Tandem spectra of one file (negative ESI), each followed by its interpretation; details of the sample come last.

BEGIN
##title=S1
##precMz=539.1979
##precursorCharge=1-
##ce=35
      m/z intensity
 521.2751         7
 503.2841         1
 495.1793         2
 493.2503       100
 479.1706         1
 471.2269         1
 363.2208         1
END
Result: Ion formula probably C22H35O15-. Much of the strong signal is not assigned to this ion. Retention time: 28.7 min.

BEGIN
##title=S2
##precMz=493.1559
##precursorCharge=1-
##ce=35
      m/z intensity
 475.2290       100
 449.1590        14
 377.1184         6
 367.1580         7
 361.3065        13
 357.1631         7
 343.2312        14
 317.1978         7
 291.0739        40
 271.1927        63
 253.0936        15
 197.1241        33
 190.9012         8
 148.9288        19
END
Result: Ion formula probably C20H29O14-. A better scan would help confirm this. Much of the strong signal is not assigned to this ion. Retention time: 28.7 min.

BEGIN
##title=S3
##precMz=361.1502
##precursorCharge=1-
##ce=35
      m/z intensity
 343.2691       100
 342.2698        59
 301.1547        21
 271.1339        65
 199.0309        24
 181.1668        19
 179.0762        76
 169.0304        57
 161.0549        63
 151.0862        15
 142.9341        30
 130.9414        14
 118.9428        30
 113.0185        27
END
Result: Ion formula probably C16H25O9-. Another ion of the same compound would help confirm this. Much of the strong signal is not assigned to this ion. Retention time: 28.7 min.

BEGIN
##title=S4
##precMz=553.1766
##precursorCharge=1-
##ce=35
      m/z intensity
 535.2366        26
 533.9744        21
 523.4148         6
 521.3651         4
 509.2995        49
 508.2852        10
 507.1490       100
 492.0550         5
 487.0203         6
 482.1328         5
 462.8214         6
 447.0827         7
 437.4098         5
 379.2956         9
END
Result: Ion formula probably C22H33O16-. Another ion of the same compound would help confirm this. Much of the strong signal is not assigned to this ion. Retention time: 28.8 min.

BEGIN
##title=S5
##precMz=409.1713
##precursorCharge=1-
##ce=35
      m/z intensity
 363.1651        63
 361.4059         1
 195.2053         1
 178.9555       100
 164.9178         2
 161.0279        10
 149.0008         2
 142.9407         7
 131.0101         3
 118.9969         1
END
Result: Ion formula probably C17H29O11-. Much of the strong signal is not assigned to this ion. Retention time: 28.9 min.

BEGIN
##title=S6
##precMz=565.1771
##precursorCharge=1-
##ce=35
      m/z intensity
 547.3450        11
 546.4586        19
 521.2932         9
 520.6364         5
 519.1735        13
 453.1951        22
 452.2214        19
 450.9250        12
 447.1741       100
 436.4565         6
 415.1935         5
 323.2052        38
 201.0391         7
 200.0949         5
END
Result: Ion formula probably C23H33O16-. A better scan would help confirm this. Retention time: 29.0 min.

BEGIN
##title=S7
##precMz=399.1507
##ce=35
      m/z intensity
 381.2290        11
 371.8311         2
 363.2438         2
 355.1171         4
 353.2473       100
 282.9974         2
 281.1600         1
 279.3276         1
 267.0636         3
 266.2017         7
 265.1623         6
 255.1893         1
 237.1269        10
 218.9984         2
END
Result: Ion formula probably C15H27O12-. Another ion of the same compound would help confirm this. Much of the strong signal is not assigned to this ion. Retention time: 29.0 min.

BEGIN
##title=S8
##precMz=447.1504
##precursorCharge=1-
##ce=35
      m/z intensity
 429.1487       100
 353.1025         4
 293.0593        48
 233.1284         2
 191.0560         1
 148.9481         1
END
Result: Ion formula probably C19H27O12-. Another ion of the same compound would help confirm this. Much of the strong signal is not assigned to this ion. Retention time: 29.0 min.

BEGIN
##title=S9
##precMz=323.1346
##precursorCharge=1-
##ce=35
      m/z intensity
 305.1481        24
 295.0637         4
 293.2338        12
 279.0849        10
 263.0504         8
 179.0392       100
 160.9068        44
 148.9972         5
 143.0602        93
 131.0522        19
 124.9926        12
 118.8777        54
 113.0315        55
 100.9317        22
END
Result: Ion formula probably C13H23O9-. A better scan would help confirm this. Much of the strong signal is not assigned to this ion. Retention time: 29.0 min.

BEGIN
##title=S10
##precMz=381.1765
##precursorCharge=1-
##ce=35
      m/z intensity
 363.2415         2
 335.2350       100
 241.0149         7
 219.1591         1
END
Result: Ion formula probably C16H29O10-. A better scan would help confirm this. Much of the strong signal is not assigned to this ion. Retention time: 29.1 min.

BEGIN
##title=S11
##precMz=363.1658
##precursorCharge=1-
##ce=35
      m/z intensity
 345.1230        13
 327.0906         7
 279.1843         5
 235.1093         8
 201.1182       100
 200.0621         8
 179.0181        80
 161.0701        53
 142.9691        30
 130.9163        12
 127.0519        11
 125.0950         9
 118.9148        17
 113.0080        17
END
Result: Ion formula probably C16H27O9-. Another ion of the same compound would help confirm this. Retention time: 29.2 min.

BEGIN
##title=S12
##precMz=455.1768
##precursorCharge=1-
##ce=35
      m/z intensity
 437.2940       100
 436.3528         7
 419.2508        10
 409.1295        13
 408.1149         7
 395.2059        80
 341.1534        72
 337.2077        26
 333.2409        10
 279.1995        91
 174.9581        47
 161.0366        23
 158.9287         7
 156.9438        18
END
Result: Ion formula probably C18H31O13-. Another ion of the same compound would help confirm this. Much of the strong signal is not assigned to this ion. Retention time: 29.3 min.

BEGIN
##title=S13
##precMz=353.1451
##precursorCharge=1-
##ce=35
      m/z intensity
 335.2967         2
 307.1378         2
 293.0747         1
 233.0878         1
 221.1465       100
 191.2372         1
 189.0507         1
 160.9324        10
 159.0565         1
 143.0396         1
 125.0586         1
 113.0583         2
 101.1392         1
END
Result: Ion formula probably C14H25O10-. A better scan would help confirm this. Much of the strong signal is not assigned to this ion. Retention time: 29.4 min.

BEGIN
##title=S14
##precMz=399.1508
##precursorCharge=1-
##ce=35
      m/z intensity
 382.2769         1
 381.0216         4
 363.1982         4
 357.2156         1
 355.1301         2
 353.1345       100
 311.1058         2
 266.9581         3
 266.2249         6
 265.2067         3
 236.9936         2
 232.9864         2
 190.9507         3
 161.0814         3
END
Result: Ion formula probably C15H27O12-. Another ion of the same compound would help confirm this. Much of the strong signal is not assigned to this ion. Retention time: 29.4 min.

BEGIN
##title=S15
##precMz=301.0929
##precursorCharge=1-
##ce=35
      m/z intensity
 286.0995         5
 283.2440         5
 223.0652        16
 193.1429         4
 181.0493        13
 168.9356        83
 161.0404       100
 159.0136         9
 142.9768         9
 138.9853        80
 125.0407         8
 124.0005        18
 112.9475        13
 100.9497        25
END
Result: Ion formula probably C13H17O8-. Much of the strong signal is not assigned to this ion. Retention time: 29.4 min.

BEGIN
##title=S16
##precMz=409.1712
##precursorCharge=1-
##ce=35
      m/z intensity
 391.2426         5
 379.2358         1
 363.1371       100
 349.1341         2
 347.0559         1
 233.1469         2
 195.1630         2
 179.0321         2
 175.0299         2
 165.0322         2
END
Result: The ion is C17H29O11-. A better scan would help confirm this. Much of the strong signal is not assigned to this ion. Retention time: 29.4 min.

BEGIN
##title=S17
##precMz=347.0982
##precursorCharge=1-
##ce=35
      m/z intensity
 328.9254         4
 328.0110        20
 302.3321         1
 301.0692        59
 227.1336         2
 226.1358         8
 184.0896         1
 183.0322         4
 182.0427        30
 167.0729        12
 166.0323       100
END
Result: Ion formula probably C14H19O10-. Another ion of the same compound would help confirm this. Retention time: 29.4 min.

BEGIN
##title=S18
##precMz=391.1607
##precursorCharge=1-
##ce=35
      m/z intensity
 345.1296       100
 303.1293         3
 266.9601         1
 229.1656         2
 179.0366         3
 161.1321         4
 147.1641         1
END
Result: Ion formula probably C17H27O10-. Another ion of the same compound would help confirm this. Much of the strong signal is not assigned to this ion. Retention time: 29.5 min.

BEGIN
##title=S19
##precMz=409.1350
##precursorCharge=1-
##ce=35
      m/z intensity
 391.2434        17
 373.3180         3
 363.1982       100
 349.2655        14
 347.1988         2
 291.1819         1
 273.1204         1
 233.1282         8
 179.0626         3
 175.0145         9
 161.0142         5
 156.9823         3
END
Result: Ion formula probably C16H25O12-. Another ion of the same compound would help confirm this. Much of the strong signal is not assigned to this ion. Retention time: 29.5 min.

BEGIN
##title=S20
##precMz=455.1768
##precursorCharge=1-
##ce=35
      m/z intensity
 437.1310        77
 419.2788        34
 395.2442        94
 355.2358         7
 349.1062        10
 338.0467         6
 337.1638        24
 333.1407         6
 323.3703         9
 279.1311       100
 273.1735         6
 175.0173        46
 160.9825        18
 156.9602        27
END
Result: Ion formula probably C18H31O13-. A better scan would help confirm this. Much of the strong signal is not assigned to this ion. Retention time: 29.8 min.

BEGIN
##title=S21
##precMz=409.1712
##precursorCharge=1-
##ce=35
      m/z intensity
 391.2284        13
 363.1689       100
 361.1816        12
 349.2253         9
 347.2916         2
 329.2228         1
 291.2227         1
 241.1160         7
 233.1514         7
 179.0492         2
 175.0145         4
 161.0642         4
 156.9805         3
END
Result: Ion formula probably C17H29O11-. A better scan would help confirm this. The spectrum may be mixed. Retention time: 29.8 min.

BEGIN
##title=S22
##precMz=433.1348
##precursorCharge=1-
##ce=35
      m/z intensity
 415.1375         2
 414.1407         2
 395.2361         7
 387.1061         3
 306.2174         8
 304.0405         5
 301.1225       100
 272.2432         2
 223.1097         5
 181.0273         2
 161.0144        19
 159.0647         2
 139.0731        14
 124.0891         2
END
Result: Ion formula probably C18H25O12-. A better scan would help confirm this. Much of the strong signal is not assigned to this ion. Retention time: 29.8 min.

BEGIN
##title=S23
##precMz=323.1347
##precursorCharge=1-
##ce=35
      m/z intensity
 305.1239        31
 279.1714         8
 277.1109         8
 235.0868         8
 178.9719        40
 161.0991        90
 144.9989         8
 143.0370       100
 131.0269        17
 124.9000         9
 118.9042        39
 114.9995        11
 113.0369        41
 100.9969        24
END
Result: Ion formula probably C13H23O9-. Much of the strong signal is not assigned to this ion. Retention time: 29.9 min.

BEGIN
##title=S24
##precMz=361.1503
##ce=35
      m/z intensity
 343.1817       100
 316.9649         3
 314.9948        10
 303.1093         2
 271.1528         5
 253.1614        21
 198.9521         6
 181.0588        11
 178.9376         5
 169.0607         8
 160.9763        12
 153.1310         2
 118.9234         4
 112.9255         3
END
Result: Ion formula probably C16H25O9-. Another ion of the same compound would help confirm this. Much of the strong signal is not assigned to this ion. The spectrum may be mixed. Retention time: 29.9 min.

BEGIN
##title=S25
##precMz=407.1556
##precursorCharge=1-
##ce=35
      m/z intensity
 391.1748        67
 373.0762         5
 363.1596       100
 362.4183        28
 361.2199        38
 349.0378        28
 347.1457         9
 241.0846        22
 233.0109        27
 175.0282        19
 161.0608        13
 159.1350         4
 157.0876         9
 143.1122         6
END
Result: Ion formula probably C17H27O11-. A better scan would help confirm this. Much of the strong signal is not assigned to this ion. Retention time: 30.0 min.

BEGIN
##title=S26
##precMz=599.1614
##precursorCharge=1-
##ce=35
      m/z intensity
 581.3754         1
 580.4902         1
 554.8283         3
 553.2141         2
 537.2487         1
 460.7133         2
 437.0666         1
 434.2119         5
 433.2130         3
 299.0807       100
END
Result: The ion is C26H31O16-. A better scan would help confirm this. Much of the strong signal is not assigned to this ion. Retention time: 30.0 min.

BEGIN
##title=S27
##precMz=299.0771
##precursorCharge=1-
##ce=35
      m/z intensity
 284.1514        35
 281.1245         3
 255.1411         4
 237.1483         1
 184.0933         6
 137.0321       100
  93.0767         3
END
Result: Ion formula probably C13H15O8-. A better scan would help confirm this. Much of the strong signal is not assigned to this ion. Retention time: 30.1 min.

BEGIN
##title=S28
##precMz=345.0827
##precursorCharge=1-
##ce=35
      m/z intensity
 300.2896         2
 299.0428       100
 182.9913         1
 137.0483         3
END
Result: Ion formula probably C14H17O10-. Another ion of the same compound would help confirm this. Retention time: 30.1 min.

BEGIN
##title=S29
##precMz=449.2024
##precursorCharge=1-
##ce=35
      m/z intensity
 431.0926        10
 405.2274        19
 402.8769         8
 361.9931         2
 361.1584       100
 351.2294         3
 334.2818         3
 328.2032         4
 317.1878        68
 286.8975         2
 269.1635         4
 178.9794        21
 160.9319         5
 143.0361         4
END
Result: Ion formula probably C20H33O11-. A better scan would help confirm this. Much of the strong signal is not assigned to this ion. Retention time: 30.1 min.

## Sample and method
Listed for the study as a whole: Petroselinum crispum, blank sample
MS platform: LTQ-FT (Thermo Fisher Scientific)
Sample: cultivar: Paramount; tissue: shoot; treatment: greenhouse grown; organism: Petroselinum crispum
Study: LC-MS analysis of parsley
Accession: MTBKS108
